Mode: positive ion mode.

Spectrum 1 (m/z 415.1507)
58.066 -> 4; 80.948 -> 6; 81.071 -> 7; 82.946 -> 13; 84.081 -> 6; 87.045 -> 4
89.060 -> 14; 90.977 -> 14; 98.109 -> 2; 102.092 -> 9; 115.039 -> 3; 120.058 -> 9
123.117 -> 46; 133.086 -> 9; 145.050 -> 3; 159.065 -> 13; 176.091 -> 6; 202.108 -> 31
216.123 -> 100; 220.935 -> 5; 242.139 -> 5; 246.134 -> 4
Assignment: Ion formula probably C21H28KO6+. This ion alone may not settle the call. Much of the strong signal is not assigned to this ion. tR 1.3 min.

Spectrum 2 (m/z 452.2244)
80.949 -> 3; 84.081 -> 42 <C5H10N+>; 110.097 -> 3; 123.117 -> 16; 166.159 -> 46 <C11H20N+>; 167.163 -> 3
242.139 -> 3; 298.201 -> 100; 299.205 -> 14
Assignment: Tentatively COC(=O)CCC(=O)OCCN1C(C)(C)CC(OC(=O)CCC(=O)OC)CC1(C)C (C21H35NO8, [M+Na]+). tR 1.3 min.
Possible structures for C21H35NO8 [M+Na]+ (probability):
  COC(=O)CCC(=O)OCCN1C(C)(C)CC(OC(=O)CCC(=O)OC)CC1(C)C 0.52
  something else 0.48

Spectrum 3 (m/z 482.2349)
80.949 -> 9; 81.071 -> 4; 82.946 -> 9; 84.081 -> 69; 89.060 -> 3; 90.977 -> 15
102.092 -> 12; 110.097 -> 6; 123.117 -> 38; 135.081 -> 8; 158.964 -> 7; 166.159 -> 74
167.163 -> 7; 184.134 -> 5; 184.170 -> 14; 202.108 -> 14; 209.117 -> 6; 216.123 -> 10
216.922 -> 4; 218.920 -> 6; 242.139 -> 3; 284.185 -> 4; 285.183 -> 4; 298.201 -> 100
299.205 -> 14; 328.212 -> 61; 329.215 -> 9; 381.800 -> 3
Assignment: Ranked ion formulas (unconfirmed): C28H36NO4S+, score 0.42. Small ions: 166.159 C11H20N+, 110.097 C7H12N+, 102.092 C5H12NO+, 84.081 C5H10N+. Commonly read as 84.081 (lysine or pipecolate immonium), though other structures fit. tR 1.3 min.

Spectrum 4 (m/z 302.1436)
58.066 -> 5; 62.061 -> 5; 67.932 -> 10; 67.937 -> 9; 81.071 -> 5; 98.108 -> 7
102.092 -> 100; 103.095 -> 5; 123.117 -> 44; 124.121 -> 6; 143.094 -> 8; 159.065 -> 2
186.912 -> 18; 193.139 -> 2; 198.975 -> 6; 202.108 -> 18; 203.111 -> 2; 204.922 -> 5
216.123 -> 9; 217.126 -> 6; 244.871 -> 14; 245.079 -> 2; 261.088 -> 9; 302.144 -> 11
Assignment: Ranked ion formulas (unconfirmed): C10H24NO9+, score 0.13. Small ions: 102.092 C5H12NO+, 81.071 C6H9+, 62.061 C2H8NO+. tR 1.2 min.

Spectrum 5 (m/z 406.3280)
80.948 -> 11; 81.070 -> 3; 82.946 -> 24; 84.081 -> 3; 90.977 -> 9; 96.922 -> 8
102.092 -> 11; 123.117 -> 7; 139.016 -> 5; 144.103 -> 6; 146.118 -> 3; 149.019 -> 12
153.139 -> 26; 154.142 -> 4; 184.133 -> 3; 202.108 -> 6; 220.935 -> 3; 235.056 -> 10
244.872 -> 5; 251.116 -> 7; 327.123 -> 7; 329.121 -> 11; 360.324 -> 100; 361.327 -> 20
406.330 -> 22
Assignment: Ranked ion formulas (unconfirmed): C20H44N3O5+, score 0.33. Precursor loses CH2O2 to 360.324. Small ions: 153.139 C9H17N2+, 144.103 C7H14NO2+, 102.092 C5H12NO+. tR 1.2 min.

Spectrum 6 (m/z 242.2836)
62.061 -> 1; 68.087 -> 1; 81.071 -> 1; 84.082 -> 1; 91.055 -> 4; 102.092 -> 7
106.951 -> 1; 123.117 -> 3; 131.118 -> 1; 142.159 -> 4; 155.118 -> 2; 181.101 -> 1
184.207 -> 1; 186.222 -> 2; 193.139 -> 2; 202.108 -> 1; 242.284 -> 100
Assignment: Ion formula probably C16H36N+. tR 1.3 min.

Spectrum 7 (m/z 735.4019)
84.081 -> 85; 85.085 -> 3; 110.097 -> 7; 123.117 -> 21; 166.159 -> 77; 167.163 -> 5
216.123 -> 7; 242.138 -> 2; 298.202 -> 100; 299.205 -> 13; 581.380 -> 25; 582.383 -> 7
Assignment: Small ions: 166.159 C11H20N+, 110.097 C7H12N+, 84.081 C5H10N+. Commonly read as 84.081 (lysine or pipecolate immonium), though other structures fit. tR 1.3 min.

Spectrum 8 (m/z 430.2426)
81.071 -> 4; 84.081 -> 3; 102.092 -> 4; 115.039 -> 7 <C5H7O3+ (piece *C(=O)CCC(=O)OC)>; 123.117 -> 31; 159.065 -> 14 <C7H11O4+ (piece *CCOC(=O)CCC(=O)OC)>
176.092 -> 6 <C7H14NO4+>; 216.123 -> 100 <C10H18NO4+>; 217.127 -> 8; 242.139 -> 5 <C12H20NO4+ (C9H16O4 lost)>; 430.244 -> 3 <precursor>
Assignment: Likely COC(=O)CCC(=O)OCCN1C(C)(C)CC(OC(=O)CCC(=O)OC)CC1(C)C (C21H35NO8, [M+H]+). Likely class: Carboxylic acids and derivatives. tR 1.3 min.
Possible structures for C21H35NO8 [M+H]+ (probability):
  COC(=O)CCC(=O)OCCN1C(C)(C)CC(OC(=O)CCC(=O)OC)CC1(C)C 0.78
  something else 0.22

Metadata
Organism or sample type: Mus musculus
Instrument: Q Exactive Plus
Study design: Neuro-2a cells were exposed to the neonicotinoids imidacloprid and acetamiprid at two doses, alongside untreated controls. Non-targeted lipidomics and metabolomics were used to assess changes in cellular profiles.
Sample metadata: strain: Neuro-2a; material: cells; treatment: imidacloprid
Project: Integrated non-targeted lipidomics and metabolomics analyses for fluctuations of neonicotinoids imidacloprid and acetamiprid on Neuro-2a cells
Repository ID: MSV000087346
